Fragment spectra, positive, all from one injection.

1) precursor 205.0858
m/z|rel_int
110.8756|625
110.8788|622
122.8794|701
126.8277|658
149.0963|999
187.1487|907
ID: Ion formula probably C12H13O3+. Elutes at 7.2 min.

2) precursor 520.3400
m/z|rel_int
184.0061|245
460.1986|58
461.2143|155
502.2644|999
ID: Ion formula C26H51NO7P+; adduct and structure open. A better scan would help confirm this. Much of the strong signal is not assigned to this ion. Elutes at 7.3 min.

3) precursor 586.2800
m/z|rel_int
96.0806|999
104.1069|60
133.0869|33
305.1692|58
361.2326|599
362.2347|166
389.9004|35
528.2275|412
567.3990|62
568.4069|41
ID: By mass alone: 104.1069 C5H14NO+, 96.0806 C6H10N+. Elutes at 7.4 min.

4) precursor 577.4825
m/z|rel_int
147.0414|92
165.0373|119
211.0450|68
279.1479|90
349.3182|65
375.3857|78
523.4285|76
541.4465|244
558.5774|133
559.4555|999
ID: Ion formula probably C36H65O5+. A better scan would help confirm this. Much of the strong signal is not assigned to this ion. Elutes at 7.4 min.

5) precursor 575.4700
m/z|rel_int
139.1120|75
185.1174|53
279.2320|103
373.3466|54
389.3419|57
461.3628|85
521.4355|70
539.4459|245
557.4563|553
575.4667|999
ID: By mass alone: 139.1120 C9H15O+. Elutes at 7.4 min.

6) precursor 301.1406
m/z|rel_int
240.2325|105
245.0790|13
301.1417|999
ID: Ion formula C16H22NaO4+; adduct and structure open. Another ion of the same compound would help confirm this. Elutes at 7.5 min.

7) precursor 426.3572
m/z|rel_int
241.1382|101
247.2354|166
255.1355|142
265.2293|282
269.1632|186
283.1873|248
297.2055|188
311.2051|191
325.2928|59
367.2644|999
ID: Ion formula probably C25H48NO4+. A better scan would help confirm this. Much of the strong signal is not assigned to this ion. Elutes at 7.5 min.

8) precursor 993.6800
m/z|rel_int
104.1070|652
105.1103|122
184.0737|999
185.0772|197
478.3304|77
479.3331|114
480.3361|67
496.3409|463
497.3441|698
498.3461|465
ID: Ion formula probably C48H101N2O14P2+. What was isolated is the M+2 isotope of that ion. Elutes at 7.6 min.

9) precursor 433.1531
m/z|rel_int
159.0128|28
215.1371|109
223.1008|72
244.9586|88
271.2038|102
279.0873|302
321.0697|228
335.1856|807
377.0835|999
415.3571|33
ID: Tentative formulas, best first: C20H25N4O5S+, score 0.25. Elutes at 7.6 min.

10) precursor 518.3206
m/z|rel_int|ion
104.1069|426|C5H14NO+
146.9819|69|C2H5NaO4P+
313.2740|44|C19H37O3+
459.2487|999|C21H41NaO7P+
518.3224|102|precursor
ID: Probably LPC 16:0, C24H50NO7P, as [M+Na]+. Elutes at 7.6 min.

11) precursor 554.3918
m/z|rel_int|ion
104.1072|549|C5H14NO+
167.1194|266|
184.0736|675|C5H15NO4P+
219.9579|264|
252.1393|256|C17H18NO+
255.2316|999|C16H31O2+
314.3225|303|
490.8868|278|
495.2787|403|
496.3399|337|C24H51NO7P+
ID: Ion formula probably C26H57N3O7P+. A better scan would help confirm this. Elutes at 7.7 min.

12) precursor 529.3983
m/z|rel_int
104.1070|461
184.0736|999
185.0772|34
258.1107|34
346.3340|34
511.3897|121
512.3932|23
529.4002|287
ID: Tentative formulas, best first: C32H53N2O4+, score 0.78; C25H58N2O7P+, score 0.08. Top candidate: [M+H]+ of C32H52N2O4. If C32H53N2O4+: peaks explained: 511.3897 C32H51N2O3+, 104.1070 C5H14NO+. Precursor loses H2O to 511.3897. Elutes at 7.7 min.

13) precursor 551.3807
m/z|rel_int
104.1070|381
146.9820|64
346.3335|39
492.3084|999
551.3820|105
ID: Precursor loses C3H9N to 492.3084. By mass alone: 104.1070 C5H14NO+. Often a marker: 104.1070 (choline); isomers are possible. Elutes at 7.7 min.

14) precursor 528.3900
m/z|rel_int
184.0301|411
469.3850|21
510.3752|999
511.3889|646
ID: Ion formula probably C29H54NO7+. A better scan would help confirm this. Elutes at 7.8 min.

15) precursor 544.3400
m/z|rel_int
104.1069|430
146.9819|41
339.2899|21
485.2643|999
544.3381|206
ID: Ion formula probably C28H51NO7P+. Elutes at 7.8 min.

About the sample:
Organism or sample type: Homo sapiens
Instrument: LTQ Velos ETD
Method: LC-MS/MS lipidomics, positive mode
Material: blood plasma
Clinical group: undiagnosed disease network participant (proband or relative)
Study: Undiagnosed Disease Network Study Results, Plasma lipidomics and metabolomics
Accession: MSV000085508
